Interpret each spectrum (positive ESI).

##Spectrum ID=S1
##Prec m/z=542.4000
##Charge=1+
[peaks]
57.070   38 = C4H9+
59.050   9 = C3H7O+
69.070   8 = C5H9+
71.086   40 = C5H11+
72.089   8
81.070   13 = C6H9+
85.101   26 = C6H13+
87.044   8 = C4H7O2+
89.060   100
90.063   17
93.070   8 = C7H9+
95.085   8 = C7H11+
97.101   7 = C7H13+
133.086   54
134.089   15
177.112   15
209.117   21 = C12H17O3+
507.371   7 = C30H51O6+
$$$$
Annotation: Best ion formula, uncertain: C30H56NO7+. This spectrum alone may not be enough to confirm it. (p = 0.63). Eluted at 4.8 min.

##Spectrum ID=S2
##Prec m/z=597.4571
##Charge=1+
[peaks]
57.070   37 = C4H9+
71.086   37 = C5H11+
81.070   10 = C6H9+
85.101   24 = C6H13+
87.044   10 = C4H7O2+
89.060   100 = C4H9O2+
93.070   7 = C7H9+
95.085   13 = C7H11+
99.044   9 = C5H7O2+
103.039   9 = C4H7O3+
107.086   8 = C8H11+
109.101   9 = C8H13+
121.101   7
125.096   9
133.086   55
177.112   16 = C8H17O4+
255.232   9 = C16H31O2+
447.346   8
$$$$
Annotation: Ion C31H65O10+, likely [M+H]+ of C31H64O10; structure open. Likely class: Organooxygen compounds. (p = 0.79). Eluted at 4.8 min.
Candidates for C31H64O10 [M+H]+, with the chance of each: 0.29 CCCCCCCCCCCCCOCCOCCOCCOCCOCCOCCOCCOCCOCCO; 0.05 CC(C)CCCCCCCCCCOCCOCCOCCOCCOCCOCCOCCOCCOCCO; 0.66 none of these

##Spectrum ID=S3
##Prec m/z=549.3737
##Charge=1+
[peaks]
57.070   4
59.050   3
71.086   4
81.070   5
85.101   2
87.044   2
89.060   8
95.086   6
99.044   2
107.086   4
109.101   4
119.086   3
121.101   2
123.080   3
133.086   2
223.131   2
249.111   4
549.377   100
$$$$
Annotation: Tentative formulas, best first: C27H53N2O9+ (100% of fragment height). Low-mass fragments fit 119.086 C9H11+, 109.101 C8H13+, 107.086 C8H11+, 95.086 C7H11+, 89.060 C4H9O2+, 87.044 C4H7O2+, 85.101 C6H13+, 81.070 C6H9+, 71.086 C5H11+, 59.050 C3H7O+, 57.070 C4H9+. Eluted at 4.8 min.

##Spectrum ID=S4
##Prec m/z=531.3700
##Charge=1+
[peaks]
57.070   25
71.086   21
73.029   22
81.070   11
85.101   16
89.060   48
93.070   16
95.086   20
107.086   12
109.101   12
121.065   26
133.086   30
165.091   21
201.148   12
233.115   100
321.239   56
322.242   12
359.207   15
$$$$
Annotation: Low-mass fragments fit 109.101 C8H13+, 107.086 C8H11+, 95.086 C7H11+, 93.070 C7H9+, 89.060 C4H9O2+, 85.101 C6H13+, 81.070 C6H9+, 73.029 C3H5O2+, 71.086 C5H11+, 57.070 C4H9+. Eluted at 4.8 min.

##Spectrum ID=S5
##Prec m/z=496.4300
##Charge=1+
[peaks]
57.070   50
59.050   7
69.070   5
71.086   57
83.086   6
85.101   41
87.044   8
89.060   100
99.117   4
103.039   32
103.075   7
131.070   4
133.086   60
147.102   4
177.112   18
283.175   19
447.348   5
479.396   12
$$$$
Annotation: Low-mass fragments fit 103.039 C4H7O3+, 89.060 C4H9O2+, 87.044 C4H7O2+, 85.101 C6H13+, 83.086 C6H11+, 71.086 C5H11+, 59.050 C3H7O+, 57.070 C4H9+. Eluted at 4.7 min.

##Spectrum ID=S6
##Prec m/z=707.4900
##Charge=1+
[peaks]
71.086   23 = C5H11+
73.029   33 = C3H5O2+
81.070   23 = C6H9+
87.044   11 = C4H7O2+
89.060   57 = C4H9O2+
93.070   15 = C7H9+
95.085   15 = C7H11+
105.070   10 = C8H9+
107.085   16 = C8H11+
109.101   27 = C8H13+
121.101   11
125.096   11
133.086   25
149.096   16
151.112   11 = C10H15O+
165.090   13 = C10H13O2+
184.073   14
707.497   100 = precursor
$$$$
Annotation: Tentatively CCCCCCCCCCCCCOCCOCCOCCOCCOCCOCCOCCOCCOCCOCCOCCO or a related isomer (C35H72O12, [M+Na]+). Another ion of the same compound would help confirm this. (p = 0.52). Eluted at 4.8 min.

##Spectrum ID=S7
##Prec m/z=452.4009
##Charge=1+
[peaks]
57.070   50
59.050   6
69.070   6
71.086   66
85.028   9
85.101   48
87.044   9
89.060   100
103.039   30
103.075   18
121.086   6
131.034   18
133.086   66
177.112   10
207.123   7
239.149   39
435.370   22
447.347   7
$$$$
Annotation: Low-mass fragments fit 103.039 C4H7O3+, 89.060 C4H9O2+, 87.044 C4H7O2+, 85.101 C6H13+, 85.028 C4H5O2+, 71.086 C5H11+, 69.070 C5H9+, 59.050 C3H7O+, 57.070 C4H9+. Eluted at 4.7 min.

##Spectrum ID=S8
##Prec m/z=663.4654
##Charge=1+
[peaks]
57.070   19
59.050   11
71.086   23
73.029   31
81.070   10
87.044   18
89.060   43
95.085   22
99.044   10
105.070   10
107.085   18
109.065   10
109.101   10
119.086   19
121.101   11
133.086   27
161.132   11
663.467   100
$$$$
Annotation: Tentative formulas, best first: C35H67O11+ (96% of fragment height). Low-mass fragments fit 119.086 C9H11+, 109.101 C8H13+, 107.085 C8H11+, 105.070 C8H9+, 95.085 C7H11+, 89.060 C4H9O2+, 87.044 C4H7O2+, 81.070 C6H9+, 73.029 C3H5O2+, 71.086 C5H11+, 59.050 C3H7O+, 57.070 C4H9+. Eluted at 4.8 min.

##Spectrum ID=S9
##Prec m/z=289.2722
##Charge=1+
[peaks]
57.070   100 = C4H9+
58.074   4
71.086   93 = C5H11+
72.089   4
85.101   58 = C6H13+
86.104   4
89.060   64
99.117   4 = C7H15+
107.070   50 = C4H11O3+
$$$$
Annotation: Ion C17H37O3+, likely [M+H]+ of C17H36O3; structure open. Likely class: Organooxygen compounds. This scan alone may not settle the call. (p = 0.93). Eluted at 4.7 min.
Candidates for C17H36O3 [M+H]+, with the chance of each: 0.25 2-(2-tridecoxyethoxy)ethanol, CCCCCCCCCCCCCOCCOCCO; 0.75 none of these

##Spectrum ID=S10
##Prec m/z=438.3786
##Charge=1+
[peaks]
57.070   28 = C4H9+
71.086   29 = C5H11+
73.065   3
85.101   19 = C6H13+
89.060   100
90.063   4
133.086   57
134.089   3
151.097   4 = C6H15O4+
177.112   9
195.123   3
239.149   28 = C10H23O6+
421.352   13 = C23H49O6+
422.356   4
$$$$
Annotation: Ion C23H52NO6+, likely [M+NH4]+ of C23H48O6; structure open. Likely class: Organooxygen compounds. (p = 0.89). Eluted at 4.8 min.
Candidates for C23H48O6 [M+NH4]+, with the chance of each: 0.30 2-[2-[2-[2-(2-tridecoxyethoxy)ethoxy]ethoxy]ethoxy]ethanol, CCCCCCCCCCCCCOCCOCCOCCOCCOCCO; 0.07 CCCCCCCCCCCC(C)OCCOCCOCCOCCOCCO (in silico); 0.63 none of these

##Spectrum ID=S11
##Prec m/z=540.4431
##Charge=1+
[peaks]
57.070   44 = C4H9+
59.050   5 = C3H7O+
69.070   5 = C5H9+
71.086   51 = C5H11+
73.065   5 = C4H9O+
83.086   5 = C6H11+
85.101   35 = C6H13+
87.044   9 = C4H7O2+
89.060   100
99.117   4 = C7H15+
103.039   23 = C4H7O3+
103.075   5 = C5H11O2+
117.091   5 = C6H13O2+
133.086   64
177.112   18
327.201   10 = C14H31O8+
447.347   6
523.422   6 = C28H59O8+
$$$$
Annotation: Tentatively CCCCCCCCCCCCCCOCCOCCOCCOCCOCCOCCOCCO or a related isomer (C28H58O8, [M+NH4]+). This scan alone may not settle the call. (p = 0.51). Eluted at 4.7 min.
Candidates for C28H58O8 [M+NH4]+, with the chance of each: 0.36 CCCCCCCCCCCCCCOCCOCCOCCOCCOCCOCCOCCO; 0.64 none of these

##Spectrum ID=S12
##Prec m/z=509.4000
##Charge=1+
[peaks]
57.070   28 = C4H9+
69.070   3
71.086   32 = C5H11+
73.065   5 = C4H9O+
81.070   4 = C6H9+
83.086   3
85.101   21 = C6H13+
87.044   5 = C4H7O2+
89.060   100
99.044   4 = C5H7O2+
99.117   3
107.085   4
109.101   3
133.086   50
177.112   11
209.117   3
283.175   4 = C12H27O7+
447.348   6
$$$$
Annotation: Best ion formula, uncertain: C27H57O8+. Another ion of the same compound would help confirm this. (p = 0.64). Eluted at 4.7 min.

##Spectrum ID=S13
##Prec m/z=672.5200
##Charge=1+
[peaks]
57.070   43 = C4H9+
59.050   4
69.070   5 = C5H9+
71.086   48 = C5H11+
73.065   8 = C4H9O+
83.086   5 = C6H11+
85.101   34 = C6H13+
87.044   15 = C4H7O2+
89.060   100 = C4H9O2+
90.063   3
99.117   4 = C7H15+
103.039   22 = C4H7O3+
117.091   9 = C6H13O2+
131.070   5 = C6H11O3+
133.086   61
177.112   15 = C8H17O4+
221.138   4
447.347   5
$$$$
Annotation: Ion C34H74NO11+, likely [M+NH4]+ of C34H70O11; structure open. This scan alone may not settle the call. (p = 0.75). Eluted at 4.7 min.
Candidates for C34H70O11 [M+NH4]+, with the chance of each: 0.15 CCCCOC(C)COC(C)COC(C)COC(C)COC(C)COC(C)COC(C)COC(C)COC(C)COC(C)CO; 0.13 CCCCOCC(C)OCC(C)OCC(C)OCC(C)OCC(C)OCC(C)OCC(C)OCC(C)OCC(C)OCC(C)O (in silico); 0.72 none of these

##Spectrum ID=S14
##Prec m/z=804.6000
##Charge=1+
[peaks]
57.070   37 = C4H9+
69.070   4
71.086   39 = C5H11+
73.029   8 = C3H5O2+
73.065   11 = C4H9O+
83.086   4
85.101   27 = C6H13+
87.044   18 = C4H7O2+
89.060   100 = C4H9O2+
90.063   4
97.101   4
99.117   4
117.091   11 = C6H13O2+
131.071   4
133.086   59
134.090   4
177.112   17 = C8H17O4+
447.348   6
$$$$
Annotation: Tentatively CCCCCCCCCCCCCCOCCOCCOCCOCCOCCOCCOCCOCCOCCOCCOCCOCCOCCO or a related isomer (C40H82O14, [M+NH4]+). Likely class: Organooxygen compounds. (p = 0.52). Eluted at 4.7 min.
Candidates for C40H82O14 [M+NH4]+, with the chance of each: 0.52 CCCCCCCCCCCCCCOCCOCCOCCOCCOCCOCCOCCOCCOCCOCCOCCOCCOCCO; 0.48 none of these

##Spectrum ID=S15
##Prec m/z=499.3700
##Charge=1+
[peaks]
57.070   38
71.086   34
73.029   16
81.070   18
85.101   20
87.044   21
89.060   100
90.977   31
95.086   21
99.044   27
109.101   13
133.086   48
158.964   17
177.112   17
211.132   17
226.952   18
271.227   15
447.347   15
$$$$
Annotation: Low-mass fragments fit 109.101 C8H13+, 95.086 C7H11+, 89.060 C4H9O2+, 87.044 C4H7O2+, 85.101 C6H13+, 81.070 C6H9+, 73.029 C3H5O2+, 71.086 C5H11+, 57.070 C4H9+. Eluted at 4.8 min.

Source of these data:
Species: Homo sapiens
MS platform: Q Exactive
Extract: ethanol-water (9:1)
Time: day 3
Method: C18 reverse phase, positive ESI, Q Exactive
Material: oral cavity swab
Tags: SEED, untargeted metabolomics, fecal
